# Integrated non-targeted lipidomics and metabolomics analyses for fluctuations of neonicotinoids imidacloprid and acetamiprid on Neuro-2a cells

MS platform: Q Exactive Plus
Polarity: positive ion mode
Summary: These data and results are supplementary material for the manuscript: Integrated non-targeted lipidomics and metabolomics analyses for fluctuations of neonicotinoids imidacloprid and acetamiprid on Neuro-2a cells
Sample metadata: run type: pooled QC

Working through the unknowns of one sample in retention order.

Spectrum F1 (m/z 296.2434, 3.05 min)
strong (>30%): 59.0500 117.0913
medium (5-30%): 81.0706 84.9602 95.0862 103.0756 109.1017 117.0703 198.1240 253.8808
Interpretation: Tentative composition C14H34NO5+.
Ranked candidates for C14H30O5 [M+NH4]+: CCOCC(C)OCC(C)OCC(C)OCC(C)O 0.06 | 2-[2-[2-(2-ethoxypropoxy)propoxy]propoxy]propan-1-ol, CCOC(C)COC(C)COC(C)COC(C)CO 0.04 | none of these 0.90
Peaks: 59.0500 = C3H7O+ | 81.0706 = C6H9+ | 95.0862 = C7H11+ | 103.0756 = C5H11O2+ (loss of C9H23NO3) | 109.1017 = C8H13+ (loss of C6H21NO5) | 117.0703 = C9H9+ (loss of C5H25NO5) | 117.0913 = C6H13O2+ (loss of C8H21NO3)

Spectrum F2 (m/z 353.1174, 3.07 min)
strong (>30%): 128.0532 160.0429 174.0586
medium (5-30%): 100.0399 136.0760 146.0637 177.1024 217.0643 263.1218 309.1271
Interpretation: Tentatively Benzylpenicilloic acid, CC1(C)SC(C(NC(=O)Cc2ccccc2)C(=O)O)NC1C(=O)O (C16H20N2O5S, [M+H]+). Class: Carboxylic acids and derivatives.
Ranked candidates for C16H20N2O5S [M+H]+: Benzylpenicilloic acid, CC1(C)SC(C(NC(=O)Cc2ccccc2)C(=O)O)NC1C(=O)O 0.68 | CC1(C)C(C(=O)O)N2C(=O)C(NC(=O)Cc3ccccc3)C2[SH]1O 0.07 | none of these 0.25
Peaks: 100.0399 = C4H6NO2+ | 128.0532 = C6H10NS+ | 136.0760 = C8H10NO+ | 146.0637 = C6H12NOS+ | 160.0429 = C6H10NO2S+ (loss of C10H11NO3) | 174.0586 = C7H12NO2S+ (loss of C9H9NO3) | 177.1024 = C10H13N2O+ (loss of C6H8O4S) | 217.0643 = C8H13N2O3S+ (loss of C8H8O2) | 263.1218 = C14H19N2OS+ (loss of C2H2O4) | 309.1271 = C15H21N2O3S+ (loss of CO2)

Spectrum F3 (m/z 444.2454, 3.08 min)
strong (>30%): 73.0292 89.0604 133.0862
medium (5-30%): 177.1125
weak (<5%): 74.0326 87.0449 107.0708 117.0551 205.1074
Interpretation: C18H38NO11+; most likely C18H34O11 as [M+NH4]+. No structure assigned. Class: Carboxylic acids and derivatives.
Ranked candidates for C18H34O11 [M+NH4]+: O=C(O)CCOCCOCCOCCOCCOCCOCCOCCC(=O)O 0.15 | O=COCCOCCOCCOCCOCCOCCOCCOCCOC=O (in silico) 0.14 | none of these 0.71
Peaks: 73.0292 = C3H5O2+ | 89.0604 = C4H9O2+ | 117.0551 = C5H9O3+ | 133.0862 = C6H13O3+ | 177.1125 = C8H17O4+

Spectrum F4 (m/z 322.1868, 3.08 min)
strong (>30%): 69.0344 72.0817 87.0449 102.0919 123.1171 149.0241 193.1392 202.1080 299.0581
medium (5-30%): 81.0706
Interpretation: Tentative composition C14H28NO7+. The call may need more than this one scan.
Peaks: 69.0344 = C4H5O+ | 81.0706 = C6H9+ | 87.0449 = C4H7O2+ | 123.1171 = C9H15+ (loss of C5H13NO7) | 149.0241 = C8H5O3+ (loss of C6H23NO4) | 202.1080 = C9H16NO4+ (loss of C5H12O3)

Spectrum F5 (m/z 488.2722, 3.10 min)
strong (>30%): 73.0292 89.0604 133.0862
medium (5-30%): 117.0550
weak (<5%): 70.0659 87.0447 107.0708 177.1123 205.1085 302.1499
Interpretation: Tentative composition C20H42NO12+.
Ranked candidates for C20H38O12 [M+NH4]+: O=COCCOCCOCCOCCOCCOCCOCCOCCOCCOC=O (in silico) 0.12 | O=C(O)CCOCCOCCOCCOCCOCCOCCOCCOCCC(=O)O 0.07 | none of these 0.81
Peaks: 73.0292 = C3H5O2+ | 89.0604 = C4H9O2+ | 117.0550 = C5H9O3+ | 133.0862 = C6H13O3+ | 177.1123 = C8H17O4+

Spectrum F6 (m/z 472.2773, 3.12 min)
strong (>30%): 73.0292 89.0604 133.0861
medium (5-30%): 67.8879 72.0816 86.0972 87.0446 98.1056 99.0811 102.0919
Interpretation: Low-mass fragments fit 133.0861 C6H13O3+, 102.0919 C5H12NO+, 99.0811 C6H11O+, 89.0604 C4H9O2+, 87.0446 C4H7O2+, 86.0972 C5H12N+, 73.0292 C3H5O2+, 72.0816 C4H10N+. Often a marker: 133.0861 (polyethylene glycol unit), 89.0604 (polyethylene glycol unit); isomers are possible. Tentative formulas, best first: C20H42NO11+ 0.10. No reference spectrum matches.

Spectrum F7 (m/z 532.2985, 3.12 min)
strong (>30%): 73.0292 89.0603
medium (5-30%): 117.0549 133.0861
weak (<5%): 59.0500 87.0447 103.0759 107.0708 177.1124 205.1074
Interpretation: Tentative composition C22H46NO13+. This scan alone may not settle the call.
Ranked candidates for C22H42O13 [M+NH4]+: O=C(O)CCOCCOCCOCCOCCOCCOCCOCCOCCOCCC(=O)O 0.10 | O=COCCOCCOCCOCCOCCOCCOCCOCCOCCOCCOC=O (in silico) 0.05 | none of these 0.85
Peaks: 73.0292 = C3H5O2+ | 87.0447 = C4H7O2+ | 89.0603 = C4H9O2+ | 117.0549 = C5H9O3+ | 133.0861 = C6H13O3+

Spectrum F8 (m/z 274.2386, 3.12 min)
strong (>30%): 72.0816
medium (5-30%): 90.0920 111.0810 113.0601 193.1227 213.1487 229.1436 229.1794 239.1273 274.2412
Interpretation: Tentative composition C15H32NO3+.
Peaks: 72.0816 = C4H10N+ | 90.0920 = C4H12NO+ (loss of C11H20O2) | 111.0810 = C7H11O+ (loss of C8H21NO2) | 113.0601 = C6H9O2+ (loss of C9H23NO) | 274.2412 = C15H32NO3+ (precursor)

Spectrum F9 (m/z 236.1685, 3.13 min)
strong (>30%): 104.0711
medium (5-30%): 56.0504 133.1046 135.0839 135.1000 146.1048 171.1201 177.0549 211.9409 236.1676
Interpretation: Low-mass fragments fit 104.0711 C4H10NO2+. Tentative formulas, best first: C11H26NO2S+ 0.26. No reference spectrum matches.

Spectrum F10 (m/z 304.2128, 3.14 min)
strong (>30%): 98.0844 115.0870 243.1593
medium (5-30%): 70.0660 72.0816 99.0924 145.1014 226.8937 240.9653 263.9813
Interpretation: Low-mass fragments fit 115.0870 C5H11N2O+, 99.0924 C5H11N2+, 72.0816 C4H10N+. Formula: undetermined. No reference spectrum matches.

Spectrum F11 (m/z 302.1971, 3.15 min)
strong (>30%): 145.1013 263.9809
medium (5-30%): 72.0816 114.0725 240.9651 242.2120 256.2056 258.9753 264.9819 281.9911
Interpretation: Low-mass fragments fit 72.0816 C4H10N+. Formula: undetermined. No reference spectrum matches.

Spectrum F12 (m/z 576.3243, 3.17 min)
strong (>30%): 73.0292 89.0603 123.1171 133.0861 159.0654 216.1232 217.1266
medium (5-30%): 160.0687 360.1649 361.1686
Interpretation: Tentative composition C24H50NO14+. This scan alone may not settle the call.
Peaks: 73.0292 = C3H5O2+ | 89.0603 = C4H9O2+ | 123.1171 = C9H15+ | 133.0861 = C6H13O3+ | 159.0654 = C7H11O4+ | 216.1232 = C10H18NO4+

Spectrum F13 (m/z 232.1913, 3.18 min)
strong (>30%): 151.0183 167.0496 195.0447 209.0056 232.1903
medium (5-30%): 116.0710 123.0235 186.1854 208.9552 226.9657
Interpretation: The ion is C12H26NO3+. This scan alone may not settle the call. Much of the strong signal is not assigned to this ion.

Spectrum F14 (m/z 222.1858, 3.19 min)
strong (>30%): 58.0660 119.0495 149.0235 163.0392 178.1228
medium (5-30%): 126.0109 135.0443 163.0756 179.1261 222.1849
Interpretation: Tentative composition C14H24NO+. This scan alone may not settle the call.
Peaks: 58.0660 = C3H8N+ (loss of C11H16O) | 119.0495 = C8H7O+ (loss of C6H17N) | 178.1228 = C11H16NO+ (loss of C3H8) | 222.1849 = C14H24NO+ (precursor)

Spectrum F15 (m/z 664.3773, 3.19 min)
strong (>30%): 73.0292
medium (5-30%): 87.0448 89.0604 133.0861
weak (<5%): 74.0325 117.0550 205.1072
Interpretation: C28H58NO16+; most likely C28H54O16 as [M+NH4]+. No structure assigned. Class: Carboxylic acids and derivatives.
Ranked candidates for C28H54O16 [M+NH4]+: O=C(O)CCOCCOCCOCCOCCOCCOCCOCCOCCOCCOCCOCCOCCC(=O)O 0.28 | O=COCCOCCOCCOCCOCCOCCOCCOCCOCCOCCOCCOCCOCCOC=O (in silico) 0.06 | none of these 0.66
Peaks: 73.0292 = C3H5O2+ | 87.0448 = C4H7O2+ | 89.0604 = C4H9O2+ | 117.0550 = C5H9O3+ | 133.0861 = C6H13O3+

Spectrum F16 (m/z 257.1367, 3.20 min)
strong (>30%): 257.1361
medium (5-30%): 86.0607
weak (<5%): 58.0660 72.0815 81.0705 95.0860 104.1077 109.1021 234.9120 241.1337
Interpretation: Low-mass fragments fit 104.1077 C5H14NO+, 95.0860 C7H11+, 86.0607 C4H8NO+, 81.0705 C6H9+, 72.0815 C4H10N+. Often a marker: 104.1077 (choline); isomers are possible. Formula: undetermined. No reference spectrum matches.

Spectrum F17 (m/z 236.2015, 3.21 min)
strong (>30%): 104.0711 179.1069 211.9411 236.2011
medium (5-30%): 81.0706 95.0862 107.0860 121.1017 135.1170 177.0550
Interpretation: Low-mass fragments fit 135.1170 C10H15+, 121.1017 C9H13+, 107.0860 C8H11+, 95.0862 C7H11+, 81.0706 C6H9+. Formula: undetermined. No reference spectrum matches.

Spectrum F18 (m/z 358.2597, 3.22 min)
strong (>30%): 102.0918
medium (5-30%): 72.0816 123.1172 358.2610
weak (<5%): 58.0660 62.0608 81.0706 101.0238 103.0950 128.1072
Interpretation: Tentative composition C19H36NO5+.
Ranked candidates for C19H35NO5 [M+H]+: CCCCOC(=O)CCC(=O)OC1CC(C)(C)N(CCO)C(C)(C)C1 (in silico) 0.12 | none of these 0.88
Peaks: 62.0608 = C2H8NO+ | 72.0816 = C4H10N+ | 102.0918 = C5H12NO+ | 123.1172 = C9H15+ | 358.2610 = C19H36NO5+ (precursor)

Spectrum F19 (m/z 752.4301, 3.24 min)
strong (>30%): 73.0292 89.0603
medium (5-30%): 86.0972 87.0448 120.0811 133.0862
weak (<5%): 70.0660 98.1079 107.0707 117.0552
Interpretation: Low-mass fragments fit 133.0862 C6H13O3+, 120.0811 C8H10N+, 89.0603 C4H9O2+, 87.0448 C4H7O2+, 86.0972 C5H12N+, 73.0292 C3H5O2+. Often a marker: 133.0862 (polyethylene glycol unit), 89.0603 (polyethylene glycol unit); isomers are possible. Formula: undetermined. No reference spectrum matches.

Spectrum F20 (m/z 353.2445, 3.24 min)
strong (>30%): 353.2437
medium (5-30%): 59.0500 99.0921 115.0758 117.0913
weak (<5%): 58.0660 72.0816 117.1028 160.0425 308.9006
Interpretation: Low-mass fragments fit 117.1028 C5H13N2O+, 117.0913 C6H13O2+, 115.0758 C6H11O2+, 99.0921 C5H11N2+, 72.0816 C4H10N+. Formula: undetermined. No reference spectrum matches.

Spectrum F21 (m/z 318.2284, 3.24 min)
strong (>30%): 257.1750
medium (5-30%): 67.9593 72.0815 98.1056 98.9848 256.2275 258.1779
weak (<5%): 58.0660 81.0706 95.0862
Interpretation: Tentative composition C16H32NO5+. The call may need more than this one scan.
Peaks: 81.0706 = C6H9+ | 95.0862 = C7H11+ | 256.2275 = C15H30NO2+ (loss of CH2O3) | 257.1750 = C14H25O4+ (loss of C2H7NO)

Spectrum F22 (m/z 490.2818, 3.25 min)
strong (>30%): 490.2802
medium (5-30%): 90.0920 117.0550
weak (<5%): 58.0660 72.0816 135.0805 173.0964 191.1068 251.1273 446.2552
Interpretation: Low-mass fragments fit 117.0550 C5H9O3+, 90.0920 C4H12NO+, 72.0816 C4H10N+. Tentative formulas, best first: C27H40NO7+ 0.09. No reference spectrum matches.

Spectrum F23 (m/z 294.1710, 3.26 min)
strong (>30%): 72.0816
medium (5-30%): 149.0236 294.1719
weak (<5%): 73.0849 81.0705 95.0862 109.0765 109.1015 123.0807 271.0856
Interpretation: Low-mass fragments fit 72.0816 C4H10N+. Tentative formulas, best first: C16H24NO4+ 0.40. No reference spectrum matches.

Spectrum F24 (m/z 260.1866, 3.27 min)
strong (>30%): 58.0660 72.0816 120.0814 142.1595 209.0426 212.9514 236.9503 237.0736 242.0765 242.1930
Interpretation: Low-mass fragments fit 142.1595 C9H20N+, 72.0816 C4H10N+. Formula: undetermined. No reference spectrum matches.

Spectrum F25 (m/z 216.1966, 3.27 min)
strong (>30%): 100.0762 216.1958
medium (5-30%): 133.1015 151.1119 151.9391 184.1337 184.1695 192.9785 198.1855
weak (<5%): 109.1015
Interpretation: Tentative composition C12H26NO2+. This scan alone may not settle the call.
Peaks: 109.1015 = C8H13+ (loss of C4H13NO2) | 184.1695 = C11H22NO+ (loss of CH4O) | 198.1855 = C12H24NO+ (loss of H2O) | 216.1958 = C12H26NO2+ (precursor)

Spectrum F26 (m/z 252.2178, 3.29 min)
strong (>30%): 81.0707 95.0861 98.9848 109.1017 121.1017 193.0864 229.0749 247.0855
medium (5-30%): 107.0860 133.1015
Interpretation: Formula: undetermined. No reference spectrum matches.

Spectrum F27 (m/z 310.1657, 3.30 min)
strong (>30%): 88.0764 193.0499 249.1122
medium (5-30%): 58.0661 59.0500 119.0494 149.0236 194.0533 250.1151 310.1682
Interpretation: Tentative formulas, best first: C16H24NO5+ 0.58. Under C16H24NO5+: fragment formulas: 249.1122 C14H17O4+, 193.0499 C10H9O4+, 149.0236 C8H5O3+, 119.0494 C8H7O+, 88.0764 C4H10NO+, 59.0500 C3H7O+, 58.0661 C3H8N+. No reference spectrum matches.

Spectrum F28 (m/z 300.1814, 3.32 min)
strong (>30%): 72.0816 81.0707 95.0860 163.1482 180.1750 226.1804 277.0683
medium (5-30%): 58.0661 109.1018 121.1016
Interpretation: Losses from the precursor: C2H2O3 to 226.1804. Low-mass fragments fit 163.1482 C12H19+, 121.1016 C9H13+, 109.1018 C8H13+, 95.0860 C7H11+, 81.0707 C6H9+, 72.0816 C4H10N+. Formula: undetermined. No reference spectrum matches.

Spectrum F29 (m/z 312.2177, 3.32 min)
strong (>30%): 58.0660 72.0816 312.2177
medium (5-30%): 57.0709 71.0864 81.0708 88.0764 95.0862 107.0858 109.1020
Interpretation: Tentative composition C17H30NO4+.
Peaks: 57.0709 = C4H9+ | 71.0864 = C5H11+ | 81.0708 = C6H9+ | 95.0862 = C7H11+ | 107.0858 = C8H11+ | 109.1020 = C8H13+ | 312.2177 = C17H30NO4+ (precursor)

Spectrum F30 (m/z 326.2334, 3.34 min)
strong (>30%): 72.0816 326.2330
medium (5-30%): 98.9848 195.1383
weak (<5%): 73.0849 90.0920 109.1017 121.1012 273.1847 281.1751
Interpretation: Tentative formulas, best first: C18H32NO4+ 0.55. Under C18H32NO4+: fragment formulas: 281.1751 C16H25O4+, 195.1383 C12H19O2+, 109.1017 C8H13+, 90.0920 C4H12NO+, 72.0816 C4H10N+. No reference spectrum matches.

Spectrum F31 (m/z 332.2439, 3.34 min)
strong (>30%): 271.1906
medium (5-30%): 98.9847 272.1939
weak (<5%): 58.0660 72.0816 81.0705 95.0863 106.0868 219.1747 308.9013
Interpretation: Tentative formulas, best first: C17H34NO5+ 0.64. Under C17H34NO5+: peaks explained: 271.1906 C15H27O4+, 72.0816 C4H10N+. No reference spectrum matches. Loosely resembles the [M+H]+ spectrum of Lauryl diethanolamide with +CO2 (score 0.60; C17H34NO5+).

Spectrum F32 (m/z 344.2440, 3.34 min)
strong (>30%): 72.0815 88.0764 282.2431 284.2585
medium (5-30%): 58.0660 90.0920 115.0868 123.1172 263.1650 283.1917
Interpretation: Tentative formulas, best first: C18H34NO5+ 0.55. Under C18H34NO5+: main product ions: 283.1917 C16H27O4+, 282.2431 C17H32NO2+, 263.1650 C16H23O3+, 123.1172 C9H15+, 90.0920 C4H12NO+, 88.0764 C4H10NO+, 72.0815 C4H10N+, 58.0660 C3H8N+. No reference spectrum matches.

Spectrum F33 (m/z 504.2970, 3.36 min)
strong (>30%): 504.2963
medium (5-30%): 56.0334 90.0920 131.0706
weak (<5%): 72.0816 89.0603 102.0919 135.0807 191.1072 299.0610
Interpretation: Tentative composition C28H42NO7+.
Peaks: 72.0816 = C4H10N+ | 90.0920 = C4H12NO+ | 102.0919 = C5H12NO+ | 131.0706 = C6H11O3+ | 135.0807 = C9H11O+ | 191.1072 = C12H15O2+ | 504.2963 = C28H42NO7+ (precursor)

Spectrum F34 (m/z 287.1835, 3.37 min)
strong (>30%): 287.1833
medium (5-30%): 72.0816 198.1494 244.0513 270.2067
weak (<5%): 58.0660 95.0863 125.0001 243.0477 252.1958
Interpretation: Low-mass fragments fit 95.0863 C7H11+, 72.0816 C4H10N+. Formula: undetermined. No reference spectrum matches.
